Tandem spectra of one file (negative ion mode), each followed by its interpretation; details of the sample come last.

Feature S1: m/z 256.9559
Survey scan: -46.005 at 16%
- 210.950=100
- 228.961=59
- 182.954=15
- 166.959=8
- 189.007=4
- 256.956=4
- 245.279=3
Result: Reads as inorganic or metal-containing ion. RT = 7.8 min CE 25.

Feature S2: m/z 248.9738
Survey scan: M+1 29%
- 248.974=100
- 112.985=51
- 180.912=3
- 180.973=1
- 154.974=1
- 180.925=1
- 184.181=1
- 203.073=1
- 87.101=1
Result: Reads as inorganic or metal-containing ion. This scan alone may not settle the call. RT = 7.7 min CE 25.

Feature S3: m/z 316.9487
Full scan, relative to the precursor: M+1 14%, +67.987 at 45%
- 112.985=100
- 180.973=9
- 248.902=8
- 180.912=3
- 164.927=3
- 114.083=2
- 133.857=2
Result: Reads as inorganic or metal-containing ion. RT = 7.7 min CE 25.

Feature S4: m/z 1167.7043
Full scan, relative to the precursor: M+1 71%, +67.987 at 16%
- 306.084=100 C11H16NO9-
- 1167.710=39 C57H103N2O22- (precursor)
- 87.008=31
- 158.045=19
- 116.035=9 C4H6NO3-
- 75.008=7 C2H3O3-
- 154.050=6
- 186.042=5 C7H8NO5-
- 218.068=5 C8H12NO6-
- 288.074=4 C11H14NO8-
- 1021.758=4
- 862.585=4
- 89.024=4
- 101.024=4
- 258.047=4
- 358.070=3
- 375.823=3
Result: C57H103N2O22-; most likely C57H104N2O22 as [M-H]-. No structure assigned. RT = 7.8 min CE 25.
Ranked candidates for C57H104N2O22 [M-H]-: 0.43 CCCCCCCCCCCCCC=CC(O)C(COC1OC(CO)C(OC2OC(CO)C(O)C(OC3(C(=O)O)CC(O)C(NC(=O)CO)C(C(O)C(O)CO)O3)C2O)C(O)C1O)NC(=O)CCCCCCCCCCCCCCC; 0.57 something else

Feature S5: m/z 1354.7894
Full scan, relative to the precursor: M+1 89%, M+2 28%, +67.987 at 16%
- 290.089=100 C11H16NO8-
- 87.008=52
- 1354.777=40 C65H116N3O26- (precursor)
- 101.023=13
- 142.050=10
- 1063.690=10
- 113.024=9
- 100.039=8
- 119.034=8 C4H7O4-
- 536.506=8
- 126.055=7
- 143.034=7
- 170.045=6
- 860.614=6 C46H86NO13-
- 83.013=5
- 202.070=5
- 89.024=5
Result: Tentatively CCCCCCCCCCCCCC=CC(O)C(COC1OC(CO)C(OC2OC(CO)C(OC3OC(COC4(C(=O)O)CC(O)C(NC(C)=O)C(C(O)C(O)CO)O4)C(O)C(O)C3NC(C)=O)C(O)C2O)C(O)C1O)NC(=O)CCCCCCCCCCCCCCC or a related isomer (C65H117N3O26, [M-H]-). RT = 7.7 min CE 25.
Ranked candidates for C65H117N3O26 [M-H]-: 0.30 GM2 d18:1/16:0, CCCCCCCCCCCCCC=CC(O)C(COC1OC(CO)C(OC2OC(CO)C(OC3OC(CO)C(O)C(O)C3NC(C)=O)C(OC3(C(=O)O)CC(O)C(NC(C)=O)C(C(O)C(O)CO)O3)C2O)C(O)C1O)NC(=O)CCCCCCCCCCCCCCC; 0.23 GM2 d20:1/14:0, CCCCCCCCCCCCCCCC=CC(O)C(COC1OC(CO)C(OC2OC(CO)C(OC3OC(CO)C(O)C(O)C3NC(C)=O)C(OC3(C(=O)O)CC(O)C(NC(C)=O)C(C(O)C(O)CO)O3)C2O)C(O)C1O)NC(=O)CCCCCCCCCCCCC; 0.03 CCCCCCCCCCCCCC=CC(O)C(COC1OC(CO)C(OC2OC(CO)C(OC3OC(COC4(C(=O)O)CC(O)C(NC(C)=O)C(C(O)C(O)CO)O4)C(O)C(O)C3NC(C)=O)C(O)C2O)C(O)C1O)NC(=O)CCCCCCCCCCCCCCC; 0.44 something else

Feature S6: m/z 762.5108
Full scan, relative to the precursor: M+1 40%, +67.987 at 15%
- 227.202=100 C14H27O2-
- 702.531=66
- 762.512=64 C43H73NO8P- (precursor)
- 327.234=39 C22H31O2-
- 436.284=37 C21H43NO6P-
- 168.043=34 C4H11NO4P-
- 343.230=30 C22H31O3-
- 109.065=24 C7H9O-
- 189.165=21 C14H21-
- 253.219=19 C16H29O2-
- 301.905=17
- 301.219=16 C20H29O2-
- 283.243=13 C21H31-
- 452.280=10 C21H43NO7P-
- 78.958=9
- 365.968=8
- 418.275=8 C21H41NO5P-
- 188.796=8
- 420.044=8
- 756.792=8
- 407.216=7
- 140.154=7
Result: C43H73NO8P-; most likely C43H74NO8P as [M-H]-. No structure assigned. Likely class: Glycerophospholipids. RT = 7.7 min CE 25.
Ranked candidates for C43H74NO8P [M-H]-: 0.17 CCC=CCC=CCC=CCC=CCC=CCC=CCCC(=O)OC(COC(=O)CCCCCCCCCCCCC)COP(=O)(O)OCCN(C)C; 0.15 CCC=CCC=CCC=CCC=CCC=CCC=CCCC(=O)OCC(COP(=O)(O)OCCN(C)C)OC(=O)CCCCCCCCCCCCC; 0.68 something else

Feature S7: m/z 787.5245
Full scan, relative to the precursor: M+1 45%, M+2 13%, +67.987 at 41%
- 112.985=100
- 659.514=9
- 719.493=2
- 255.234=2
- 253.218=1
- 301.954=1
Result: Tentative composition C39H77N2NaO10P-. Another ion of the same compound would help confirm this. RT = 7.7 min CE 25.

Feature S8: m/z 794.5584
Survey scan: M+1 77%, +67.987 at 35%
- 255.234=100 C16H31O2-
- 734.547=34
- 271.230=21
- 256.237=14
- 281.248=9
- 343.923=9
- 110.039=7
Result: A weak lead: PC 32:0;O, C40H80NO9P, [M+HCOO]-. RT = 7.7 min CE 25.

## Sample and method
Sample origin: Homo sapiens
Mass spectrometer: ABI Sciex 6600 TripleTOF
Genotype: wild type
Material: Cultured cells
Strain: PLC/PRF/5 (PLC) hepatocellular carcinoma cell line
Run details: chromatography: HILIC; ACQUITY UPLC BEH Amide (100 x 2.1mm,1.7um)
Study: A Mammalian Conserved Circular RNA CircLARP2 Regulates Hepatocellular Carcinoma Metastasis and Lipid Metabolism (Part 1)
